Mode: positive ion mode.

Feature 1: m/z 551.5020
95.086[41%] "C7H11+"
97.101[14%] "C7H13+"
99.081[1%]
109.101[30%] "C8H13+"
111.117[5%] "C8H15+"
123.117[17%] "C9H15+"
125.133[3%] "C9H17+"
137.133[9%] "C10H17+"
151.148[3%] "C11H19+"
165.164[3%] "C12H21+"
179.179[1%]
221.226[5%] "C16H29+"
239.237[26%] "C16H31O+"
267.210[1%]
495.265[1%]
551.503[100%] "precursor"
-> Ion formula C35H67O4+; adduct and structure open. Class: Glycerolipids. Confidence 1.00. Observed at 60.9 min.

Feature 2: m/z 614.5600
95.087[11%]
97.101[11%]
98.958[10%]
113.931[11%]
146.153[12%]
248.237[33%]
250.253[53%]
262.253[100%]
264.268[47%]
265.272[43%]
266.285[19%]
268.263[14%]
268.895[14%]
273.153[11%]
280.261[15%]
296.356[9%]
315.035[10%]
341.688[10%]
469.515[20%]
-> Low-mass fragments fit 146.153 C8H20NO+, 97.101 C7H13+, 95.087 C7H11+. Observed at 60.9 min.

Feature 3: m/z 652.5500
93.070[7%] "C7H9+"
95.086[43%] "C7H11+"
97.101[10%] "C7H13+"
107.086[7%] "C8H11+"
109.101[27%] "C8H13+"
121.101[12%] "C9H13+"
123.117[19%] "C9H15+"
133.101[7%] "C10H13+"
135.117[7%] "C10H15+"
137.133[11%] "C10H17+"
149.133[7%] "C11H17+"
161.133[6%] "C12H17+"
175.148[7%] "C13H19+"
211.205[10%] "C14H27O+"
239.237[8%] "C16H31O+"
245.226[9%] "C18H29+"
263.237[27%] "C18H31O+"
355.284[100%] "C21H39O4+"
379.285[63%] "C23H39O4+"
407.316[63%] "C25H43O4+"
547.472[32%] "C35H63O4+"
575.504[15%] "C37H67O4+ (C2H7NO2 lost)"
-> Best ion formula, uncertain: C39H74NO6+. Observed at 61.0 min.

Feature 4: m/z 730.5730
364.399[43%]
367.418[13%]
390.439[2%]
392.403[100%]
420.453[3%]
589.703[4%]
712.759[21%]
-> Ion formula C41H81NO7P+; adduct and structure open. Class: Glycerophospholipids. This scan alone may not settle the call. Confidence 0.97. Observed at 61.2 min.

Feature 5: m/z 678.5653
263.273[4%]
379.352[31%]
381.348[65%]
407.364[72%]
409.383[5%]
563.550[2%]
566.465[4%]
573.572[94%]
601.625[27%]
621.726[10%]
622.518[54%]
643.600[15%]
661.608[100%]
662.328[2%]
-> Ion formula C41H76NO6+; adduct and structure open. This scan alone may not settle the call. Observed at 61.4 min.

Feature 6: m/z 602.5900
95.086[5%] "C7H11+"
97.101[3%]
109.101[4%]
121.101[4%]
135.117[3%]
236.237[3%]
247.242[3%]
252.269[11%] "C17H34N+"
264.269[100%] "C18H34N+"
265.253[7%] "C18H33O+"
282.279[19%] "C18H36NO+"
584.575[3%]
602.585[7%] "precursor"
-> A weak lead: Cer 40:2;O2, C40H77NO3, [M+H-H2O]+. Confidence 0.67. Observed at 61.5 min.

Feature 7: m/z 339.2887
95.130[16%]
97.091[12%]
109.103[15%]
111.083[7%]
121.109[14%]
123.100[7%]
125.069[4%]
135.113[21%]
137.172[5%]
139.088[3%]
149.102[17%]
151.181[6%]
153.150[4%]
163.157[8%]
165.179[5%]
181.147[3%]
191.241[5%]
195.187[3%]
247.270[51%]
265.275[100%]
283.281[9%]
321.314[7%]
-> Ion formula C21H39O3+; adduct and structure open. This scan alone may not settle the call. Observed at 60.9 min.

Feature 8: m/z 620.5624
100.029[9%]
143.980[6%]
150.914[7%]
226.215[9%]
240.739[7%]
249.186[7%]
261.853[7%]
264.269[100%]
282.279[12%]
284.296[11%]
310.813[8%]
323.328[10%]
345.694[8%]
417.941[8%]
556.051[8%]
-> Ranked ion formulas (unconfirmed): C39H74NO4+ (45% of fragment height). Top candidate: [M+NH4]+ of C39H70O4. If C39H74NO4+: fragment formulas: 323.328 C22H43O+, 284.296 C18H38NO+, 282.279 C18H36NO+, 264.269 C18H34N+, 249.186 C16H25O2+. Observed at 61.4 min.

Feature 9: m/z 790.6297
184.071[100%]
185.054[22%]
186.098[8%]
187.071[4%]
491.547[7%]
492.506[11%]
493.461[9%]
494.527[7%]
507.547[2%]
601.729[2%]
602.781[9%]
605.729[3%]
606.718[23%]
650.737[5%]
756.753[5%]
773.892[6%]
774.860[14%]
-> Ion formula C44H89NO8P+; adduct and structure open. Observed at 61.3 min.

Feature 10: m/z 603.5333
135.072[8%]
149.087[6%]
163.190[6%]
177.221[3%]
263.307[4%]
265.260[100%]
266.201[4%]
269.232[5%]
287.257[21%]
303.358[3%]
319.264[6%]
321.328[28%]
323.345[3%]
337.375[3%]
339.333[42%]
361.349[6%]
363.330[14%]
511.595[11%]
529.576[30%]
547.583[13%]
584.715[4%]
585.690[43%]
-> Best ion formula, uncertain: C39H71O4+. Observed at 61.2 min.

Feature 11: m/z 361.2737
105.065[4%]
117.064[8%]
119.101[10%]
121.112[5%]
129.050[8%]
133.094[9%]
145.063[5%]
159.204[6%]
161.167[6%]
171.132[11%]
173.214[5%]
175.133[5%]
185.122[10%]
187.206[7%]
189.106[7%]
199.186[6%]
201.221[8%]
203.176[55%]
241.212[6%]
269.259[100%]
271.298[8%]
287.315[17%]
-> Best ion formula, uncertain: C23H37O3+. Some main peaks are unassigned, so the spectrum may be mixed. Observed at 61.1 min.

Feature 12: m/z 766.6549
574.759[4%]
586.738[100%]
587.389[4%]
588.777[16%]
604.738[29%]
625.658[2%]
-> Ion formula C46H88NO7+; adduct and structure open. This scan alone may not settle the call. Some main peaks are unassigned, so the spectrum may be mixed. Observed at 61.0 min.

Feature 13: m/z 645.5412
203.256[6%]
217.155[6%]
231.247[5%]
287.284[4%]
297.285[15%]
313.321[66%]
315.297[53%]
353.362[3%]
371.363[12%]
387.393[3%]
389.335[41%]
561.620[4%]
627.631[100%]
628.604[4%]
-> Ion formula C41H73O5+; adduct and structure open. This scan alone may not settle the call. Some main peaks are unassigned, so the spectrum may be mixed. Observed at 60.8 min.

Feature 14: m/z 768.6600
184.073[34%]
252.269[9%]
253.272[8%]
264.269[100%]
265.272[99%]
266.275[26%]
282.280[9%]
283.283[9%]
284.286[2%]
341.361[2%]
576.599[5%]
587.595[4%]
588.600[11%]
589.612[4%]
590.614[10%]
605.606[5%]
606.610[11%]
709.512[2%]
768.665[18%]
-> Precursor loses C6H10O5 to 606.610, C6H12O6 to 588.600. Observed at 61.2 min.

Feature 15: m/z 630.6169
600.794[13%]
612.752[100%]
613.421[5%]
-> Ion formula C42H80NO2+; adduct and structure open. This scan alone may not settle the call. Some main peaks are unassigned, so the spectrum may be mixed. Observed at 61.0 min.

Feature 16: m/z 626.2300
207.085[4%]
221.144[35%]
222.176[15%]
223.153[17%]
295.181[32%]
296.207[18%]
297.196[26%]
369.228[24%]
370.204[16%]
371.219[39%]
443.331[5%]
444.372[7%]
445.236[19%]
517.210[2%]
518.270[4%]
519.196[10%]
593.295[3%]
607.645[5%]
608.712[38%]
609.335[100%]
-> Likely siloxane background ion. This scan alone may not settle the call. Confidence 0.93. Observed at 61.4 min.

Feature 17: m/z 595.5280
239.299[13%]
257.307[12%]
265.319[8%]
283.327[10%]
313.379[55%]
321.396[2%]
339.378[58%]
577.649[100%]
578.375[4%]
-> Ion formula C37H71O5+; adduct and structure open. This scan alone may not settle the call. Some main peaks are unassigned, so the spectrum may be mixed. Observed at 61.0 min.

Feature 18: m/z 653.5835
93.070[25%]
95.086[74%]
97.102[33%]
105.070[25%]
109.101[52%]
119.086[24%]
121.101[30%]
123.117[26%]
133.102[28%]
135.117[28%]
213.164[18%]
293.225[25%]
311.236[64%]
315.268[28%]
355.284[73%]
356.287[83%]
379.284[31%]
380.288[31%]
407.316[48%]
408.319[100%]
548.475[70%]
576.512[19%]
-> Low-mass fragments fit 135.117 C10H15+, 133.102 C10H13+, 123.117 C9H15+, 121.101 C9H13+, 119.086 C9H11+, 109.101 C8H13+, 105.070 C8H9+, 97.102 C7H13+, 95.086 C7H11+, 93.070 C7H9+. Observed at 61.0 min.

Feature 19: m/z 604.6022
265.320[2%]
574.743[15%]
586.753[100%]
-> Ion formula C40H78NO2+; adduct and structure open. This scan alone may not settle the call. Some main peaks are unassigned, so the spectrum may be mixed. Observed at 61.1 min.

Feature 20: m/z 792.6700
184.074[6%]
252.269[12%] "C17H34N+"
264.269[100%] "C18H34N+"
265.273[5%]
282.280[13%] "C18H36NO+"
612.609[3%]
614.624[5%] "C42H80NO+"
630.620[3%]
-> Probably HexCer 42:2;O2, C48H91NO8, as [M+H-H2O]+. Confidence 0.82. Observed at 61.0 min.

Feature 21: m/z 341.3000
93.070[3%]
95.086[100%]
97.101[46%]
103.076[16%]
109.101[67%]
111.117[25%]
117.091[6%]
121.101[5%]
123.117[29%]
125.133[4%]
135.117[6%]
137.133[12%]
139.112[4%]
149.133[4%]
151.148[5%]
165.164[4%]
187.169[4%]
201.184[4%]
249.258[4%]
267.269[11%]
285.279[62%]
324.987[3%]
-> Low-mass fragments fit 137.133 C10H17+, 135.117 C10H15+, 123.117 C9H15+, 111.117 C8H15+, 109.101 C8H13+, 97.101 C7H13+, 95.086 C7H11+. Observed at 61.3 min.

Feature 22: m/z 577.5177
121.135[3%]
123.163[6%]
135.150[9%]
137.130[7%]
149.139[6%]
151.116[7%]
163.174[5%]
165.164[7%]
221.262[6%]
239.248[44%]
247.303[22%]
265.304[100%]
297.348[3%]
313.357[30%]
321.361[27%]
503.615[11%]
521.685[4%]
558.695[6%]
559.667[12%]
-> Ion formula C37H69O4+; adduct and structure open. This scan alone may not settle the call. Observed at 60.8 min.

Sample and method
Organism or sample type: Mus musculus; MERS coronavirus
Acquired on: LTQ Orbitrap Velos
Study design: Lipidomics of lungs from hDPP4 transgenic mice infected with mouse-adapted icMERS-CoV at two doses, compared with mock-infected controls, sampled on days 2, 4 and 7. The study is part of a multi-omics compendium of host responses to viral infection.
Material: lung
Time: day 2
Method: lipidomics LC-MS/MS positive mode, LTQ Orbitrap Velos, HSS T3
Treatment: icMERS-CoV MA1 infection, 5x10^4 pfu
Dose: 5x10^4 pfu
Strain: C57BL/6J-hDPP4
Title: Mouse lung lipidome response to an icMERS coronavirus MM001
